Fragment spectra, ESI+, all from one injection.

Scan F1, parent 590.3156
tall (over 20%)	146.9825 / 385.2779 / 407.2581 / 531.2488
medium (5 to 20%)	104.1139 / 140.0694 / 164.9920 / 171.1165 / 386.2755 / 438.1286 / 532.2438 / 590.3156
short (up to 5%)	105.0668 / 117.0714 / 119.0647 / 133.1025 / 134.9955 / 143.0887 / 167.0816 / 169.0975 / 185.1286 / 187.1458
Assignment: Tentatively the lipid LPC 22:6 (C30H50NO7P, [M+Na]+). Observed at 6.3 min.
Annotated peaks: 146.9825 = C2H5NaO4P+; 164.9920 = C2H7NaO5P+; 171.1165 = C13H15+; 531.2488 = C27H41NaO7P+ (C3H9N lost); 532.2438 = C26H40NNaO7P+ (C4H10 lost); 590.3156 = C30H50NNaO7P+ (precursor)

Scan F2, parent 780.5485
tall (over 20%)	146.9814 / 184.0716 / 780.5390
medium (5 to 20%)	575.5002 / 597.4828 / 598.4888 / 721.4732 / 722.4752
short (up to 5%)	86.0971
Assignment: Best ion formula, uncertain: C42H80NNaO8P+. Class: Glycerophospholipids. Observed at 10.4 min.
Annotated peaks: 86.0971 = C5H12N+; 146.9814 = C2H5NaO4P+; 721.4732 = C39H71NaO8P+ (C3H9N lost); 722.4752 = C38H70NNaO8P+ (C4H10 lost)

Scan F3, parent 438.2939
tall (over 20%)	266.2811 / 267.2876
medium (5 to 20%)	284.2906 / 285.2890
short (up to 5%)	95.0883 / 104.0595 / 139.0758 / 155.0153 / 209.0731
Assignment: Ion formula C21H45NO6P+; adduct and structure open. This scan alone may not settle the call. Observed at 6.7 min.

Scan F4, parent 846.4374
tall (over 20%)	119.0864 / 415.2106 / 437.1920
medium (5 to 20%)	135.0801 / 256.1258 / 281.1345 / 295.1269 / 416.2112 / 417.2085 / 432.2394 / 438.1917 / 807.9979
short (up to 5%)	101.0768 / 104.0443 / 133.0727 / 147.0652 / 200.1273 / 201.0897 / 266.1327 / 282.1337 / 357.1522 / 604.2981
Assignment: Best ion formula, uncertain: C48H64NO12+. This ion alone may not settle the call. Observed at 6.0 min.
Annotated peaks: 119.0864 = C9H11+; 135.0801 = C9H11O+; 147.0652 = C6H11O4+; 201.0897 = C13H13O2+; 281.1345 = C22H17+; 415.2106 = C24H31O6+; 432.2394 = C24H34NO6+; 437.1920 = C33H25O+; 438.1917 = C25H28NO6+

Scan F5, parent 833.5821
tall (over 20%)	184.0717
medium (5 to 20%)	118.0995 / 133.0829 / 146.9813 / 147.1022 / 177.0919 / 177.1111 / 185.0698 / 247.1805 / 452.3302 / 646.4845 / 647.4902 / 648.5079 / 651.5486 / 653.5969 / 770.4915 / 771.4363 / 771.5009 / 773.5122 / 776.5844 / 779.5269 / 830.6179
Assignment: Best ion formula, uncertain: C48H83NO8P+. What was isolated is the M+1 isotope of that ion. Observed at 9.0 min.

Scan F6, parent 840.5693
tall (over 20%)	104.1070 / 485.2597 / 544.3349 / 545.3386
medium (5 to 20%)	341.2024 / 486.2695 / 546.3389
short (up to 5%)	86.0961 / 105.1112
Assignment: Tentatively the lipid PC 36:2;O2 (C44H84NO10P, [M+Na]+). This ion alone may not settle the call. Observed at 6.8 min.
Annotated peaks: 104.1070 = C5H14NO+; 544.3349 = C26H52NNaO7P+

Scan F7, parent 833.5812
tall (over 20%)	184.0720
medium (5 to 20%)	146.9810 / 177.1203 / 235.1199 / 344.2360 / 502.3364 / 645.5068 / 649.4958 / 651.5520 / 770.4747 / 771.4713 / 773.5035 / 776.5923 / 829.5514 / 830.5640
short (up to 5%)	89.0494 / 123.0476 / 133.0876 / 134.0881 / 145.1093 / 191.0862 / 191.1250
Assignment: Tentatively the lipid PC 40:7 (C48H82NO8P, [M+H]+). What was isolated is the M+1 isotope of that ion. Observed at 9.0 min.

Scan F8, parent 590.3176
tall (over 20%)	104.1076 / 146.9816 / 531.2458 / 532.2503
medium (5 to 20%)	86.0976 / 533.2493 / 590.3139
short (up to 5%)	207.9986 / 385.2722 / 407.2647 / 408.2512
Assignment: Tentatively the lipid LPC 22:6 (C30H50NO7P, [M+Na]+). Observed at 6.4 min.
Annotated peaks: 86.0976 = C5H12N+; 104.1076 = C5H14NO+; 146.9816 = C2H5NaO4P+; 531.2458 = C27H41NaO7P+ (C3H9N lost)

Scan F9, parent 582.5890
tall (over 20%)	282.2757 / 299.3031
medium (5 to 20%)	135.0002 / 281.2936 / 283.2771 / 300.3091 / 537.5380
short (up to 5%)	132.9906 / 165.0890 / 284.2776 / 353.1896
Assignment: Best ion formula, uncertain: C36H76N3O2+. This scan alone may not settle the call. Some main peaks are unassigned, so the spectrum may be mixed. Observed at 10.2 min.

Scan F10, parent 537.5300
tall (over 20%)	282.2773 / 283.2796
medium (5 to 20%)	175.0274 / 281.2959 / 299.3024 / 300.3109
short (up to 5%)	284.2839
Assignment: [M+H]+ of C34H68N2O2; a weak lead is N-[2-(hexadecanoylamino)ethyl]hexadecanamide, CCCCCCCCCCCCCCCC(=O)NCCNC(=O)CCCCCCCCCCCCCCC or something close to it. Class: Fatty Acyls. This scan alone may not settle the call. Observed at 10.2 min.
Annotated peaks: 281.2959 = C18H37N2+; 282.2773 = C18H36NO+
Candidates for C34H68N2O2 [M+H]+, with the chance of each: N-[2-(hexadecanoylamino)ethyl]hexadecanamide, CCCCCCCCCCCCCCCC(=O)NCCNC(=O)CCCCCCCCCCCCCCC: 0.59; something else: 0.41

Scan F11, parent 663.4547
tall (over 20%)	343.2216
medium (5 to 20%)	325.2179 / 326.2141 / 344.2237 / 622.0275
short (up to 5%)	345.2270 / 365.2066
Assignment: Ion formula C40H64NaO6+; adduct and structure open. This scan alone may not settle the call. Observed at 7.1 min.

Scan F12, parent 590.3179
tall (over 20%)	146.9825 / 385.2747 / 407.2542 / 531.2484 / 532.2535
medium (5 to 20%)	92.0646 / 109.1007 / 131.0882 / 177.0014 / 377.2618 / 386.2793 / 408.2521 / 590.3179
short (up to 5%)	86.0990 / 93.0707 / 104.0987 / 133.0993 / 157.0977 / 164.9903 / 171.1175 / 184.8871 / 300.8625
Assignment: Tentatively the lipid LPC 22:6 (C30H50NO7P, [M+Na]+). Observed at 6.3 min.
Annotated peaks: 93.0707 = C7H9+; 109.1007 = C8H13+; 146.9825 = C2H5NaO4P+; 171.1175 = C13H15+; 385.2747 = C25H37O3+; 531.2484 = C27H41NaO7P+ (C3H9N lost); 590.3179 = C30H50NNaO7P+ (precursor)

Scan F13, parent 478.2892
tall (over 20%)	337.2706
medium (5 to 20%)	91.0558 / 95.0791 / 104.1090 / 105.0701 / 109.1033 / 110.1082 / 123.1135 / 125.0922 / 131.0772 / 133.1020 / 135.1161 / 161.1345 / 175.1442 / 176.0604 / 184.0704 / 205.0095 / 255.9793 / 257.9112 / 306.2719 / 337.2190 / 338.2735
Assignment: Ion formula C23H45NO7P+; adduct and structure open. This scan alone may not settle the call. Observed at 6.3 min.

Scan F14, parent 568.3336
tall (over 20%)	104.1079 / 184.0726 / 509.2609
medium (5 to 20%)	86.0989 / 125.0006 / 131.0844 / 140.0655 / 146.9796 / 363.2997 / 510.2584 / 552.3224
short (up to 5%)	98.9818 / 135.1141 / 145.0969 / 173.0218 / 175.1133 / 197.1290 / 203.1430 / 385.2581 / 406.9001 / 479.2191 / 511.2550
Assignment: Best ion formula, uncertain: C28H52NNaO7P+. Class: Glycerophospholipids. Observed at 6.6 min.
Annotated peaks: 104.1079 = C5H14NO+; 509.2609 = C25H43NaO7P+ (C3H9N lost); 510.2584 = C24H42NNaO7P+ (C4H10 lost)

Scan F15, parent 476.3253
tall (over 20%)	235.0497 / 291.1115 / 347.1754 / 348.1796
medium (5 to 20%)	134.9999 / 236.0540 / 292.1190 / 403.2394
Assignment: Best ion formula, uncertain: C28H47NO3P+. This scan alone may not settle the call. Observed at 9.7 min.

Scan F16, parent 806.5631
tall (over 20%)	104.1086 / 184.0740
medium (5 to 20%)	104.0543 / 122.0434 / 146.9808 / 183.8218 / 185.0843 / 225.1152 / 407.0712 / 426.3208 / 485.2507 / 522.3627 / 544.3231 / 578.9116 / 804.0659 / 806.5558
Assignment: Best ion formula, uncertain: C46H81NO8P+. Class: Glycerophospholipids. Observed at 6.7 min.
Annotated peaks: 426.3208 = C24H44NO5+; 485.2507 = C24H40NO7P+•

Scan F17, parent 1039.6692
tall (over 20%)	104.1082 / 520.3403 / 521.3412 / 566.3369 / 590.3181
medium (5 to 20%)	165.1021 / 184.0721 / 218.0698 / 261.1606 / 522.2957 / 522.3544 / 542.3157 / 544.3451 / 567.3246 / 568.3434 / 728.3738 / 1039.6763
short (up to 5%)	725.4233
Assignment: Best ion formula, uncertain: C52H101N2O14P2+. Some main peaks are unassigned, so the spectrum may be mixed. Observed at 6.4 min.

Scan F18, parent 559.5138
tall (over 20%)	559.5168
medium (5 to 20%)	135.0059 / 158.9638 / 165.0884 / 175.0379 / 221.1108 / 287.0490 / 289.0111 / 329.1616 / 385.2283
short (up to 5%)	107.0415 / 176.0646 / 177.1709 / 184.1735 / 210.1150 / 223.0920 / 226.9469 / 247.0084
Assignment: Best ion formula, uncertain: C34H68N2NaO2+. This ion alone may not settle the call. Observed at 10.7 min.

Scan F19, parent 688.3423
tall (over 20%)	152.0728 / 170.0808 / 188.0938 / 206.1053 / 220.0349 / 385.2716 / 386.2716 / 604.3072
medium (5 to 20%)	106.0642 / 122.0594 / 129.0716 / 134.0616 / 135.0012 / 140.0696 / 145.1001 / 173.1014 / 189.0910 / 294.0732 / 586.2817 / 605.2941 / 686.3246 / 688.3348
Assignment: [M+H]+ of C33H54NO12P; a weak lead is CCC=CCC=CCC=CCC=CCC=CCC=CCCC(=O)OC(CO)COP(=O)(O)OCCNCC1(O)OCC(O)C(O)C1O or something close to it. Observed at 6.2 min.
Annotated peaks: 106.0642 = C7H8N+; 122.0594 = C7H8NO+; 140.0696 = C7H10NO2+; 145.1001 = C11H13+; 170.0808 = C8H12NO3+; 189.0910 = C12H13O2+; 294.0732 = C10H17NO7P+; 386.2716 = C24H36NO3+
Candidates for C33H54NO12P [M+H]+, with the chance of each: CCC=CCC=CCC=CCC=CCC=CCC=CCCC(=O)OC(CO)COP(=O)(O)OCCNCC1(O)OCC(O)C(O)C1O: 0.37; CCC=CCC=CCC=CCC=CCC=CCC=CCCC(=O)OCC(O)COP(=O)(O)OCCNCC1(O)OCC(O)C(O)C1O: 0.33; something else: 0.30

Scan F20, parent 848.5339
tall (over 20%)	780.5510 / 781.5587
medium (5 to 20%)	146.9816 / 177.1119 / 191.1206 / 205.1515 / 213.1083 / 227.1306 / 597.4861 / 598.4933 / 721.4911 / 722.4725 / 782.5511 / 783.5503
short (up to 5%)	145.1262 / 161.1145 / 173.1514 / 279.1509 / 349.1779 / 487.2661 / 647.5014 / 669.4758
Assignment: Best ion formula, uncertain: C45H80NNaO10P+. This ion alone may not settle the call. Observed at 9.3 min.
Annotated peaks: 146.9816 = C2H5NaO4P+; 213.1083 = C9H18NaO4+; 781.5587 = C44H80NO8P+•; 783.5503 = C44H80O9P+ (CNNaO lost)

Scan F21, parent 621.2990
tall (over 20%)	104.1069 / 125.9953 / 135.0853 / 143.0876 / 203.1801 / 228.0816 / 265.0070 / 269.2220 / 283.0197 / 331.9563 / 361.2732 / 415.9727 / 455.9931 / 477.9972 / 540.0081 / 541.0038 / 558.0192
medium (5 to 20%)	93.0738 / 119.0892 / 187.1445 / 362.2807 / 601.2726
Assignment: Tentatively the lipid LPI 20:4 (C29H49O12P, [M+H]+). Some main peaks are unassigned, so the spectrum may be mixed. Observed at 6.6 min.

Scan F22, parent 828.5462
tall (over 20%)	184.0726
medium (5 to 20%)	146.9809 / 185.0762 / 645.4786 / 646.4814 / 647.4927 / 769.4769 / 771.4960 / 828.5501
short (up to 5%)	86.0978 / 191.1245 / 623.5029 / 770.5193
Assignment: Best ion formula, uncertain: C46H80NNaO8P+. Class: Glycerophospholipids. Observed at 9.4 min.
Annotated peaks: 146.9809 = C2H5NaO4P+; 769.4769 = C43H71NaO8P+ (C3H9N lost); 771.4960 = C43H73NaO8P+ (C3H7N lost); 828.5501 = C46H80NNaO8P+ (precursor)

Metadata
Sample origin: Mus musculus
MS platform: maXis 4G
This injection: treatment: vehicle; extract: methanol-water (7:3); material: esophagus
Data set: Bile acids gavage experiment
Keywords: bile acids, mice
MassIVE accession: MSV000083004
